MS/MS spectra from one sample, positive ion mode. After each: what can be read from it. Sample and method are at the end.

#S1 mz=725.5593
strong (>30%): 184.0732 [C5H15NO4P+] 725.5633 [C41H78N2O6P+ precursor]
medium (5-30%): 666.4808 [C38H69NO6P+ (loss of C3H9N)] 185.0791 667.4835 [C37H68N2O6P+ (loss of C4H10)] 339.2862 146.9821 542.4943 [C36H64NO2+] 361.2823 410.7310 165.1674 372.2201 219.0791 401.2511 553.2722 164.0148 459.3396 353.2363 228.1354 [C8H23NO4P+] 679.4579 163.1479 [C12H19+] 204.0880 [C11H12N2O2+•] 293.3059 723.1326 140.0843 614.8393 668.7493 546.4381
Annotation: Tentative composition C41H78N2O6P+. Likely class: Sphingolipids. (p = 0.79). Eluted at 8.1 min.

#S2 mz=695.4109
strong (>30%): 204.0851 [C8H14NO5+] 186.0768 [C8H12NO4+] 138.0550 [C7H8NO2+]
medium (5-30%): 518.4908 536.5071 168.0680 [C11H8N2+•] 163.0616 [C9H9NO2+•] 126.0528 551.4981 366.1415 537.5071 184.0735 [C9H12O4+•] 144.0639 204.1410 139.0639 147.0666 692.5120 160.1381 205.0928 336.2714 520.5206 145.0732 455.0683 436.3613 [C23H50NO6+] 336.2168 [C19H30NO4+] 338.2463 [C23H32NO+] 203.7805 413.2206 [C24H31NO5+•]
Annotation: Tentative composition C36H59N2O11+. (p = 0.67). Eluted at 8.3 min.

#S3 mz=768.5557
strong (>30%): 184.0751 [C12H10NO+]
medium (5-30%): 185.0737 628.5347 623.5002 631.5859 351.2253 330.2836 321.2429 [C20H33O3+] 431.3015 123.1186 629.5714 237.0994 [C12H15NO4+•] 350.2909 [C18H40NO5+] 389.2926 [C24H39NO3+•] 306.7986 747.4672 764.5901 407.3257 [C22H48O4P+] 137.1309 161.1154 285.2229 447.2906 712.5341 765.5358 208.0616 [C10H10NO4+] 451.3312 [C27H48O3P+] 495.3922 376.0299
Annotation: Tentative composition C43H79NO8P+. Likely class: Glycerophospholipids. (p = 0.75). Eluted at 8.5 min.

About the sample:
Study organism: Pseudomonas aeruginosa group
Mass spectrometer: maXis
Setting: pH 7
Material: sputum culture in artificial CF medium
Health: cystic fibrosis
Title: WinCF pH Experiments
MassIVE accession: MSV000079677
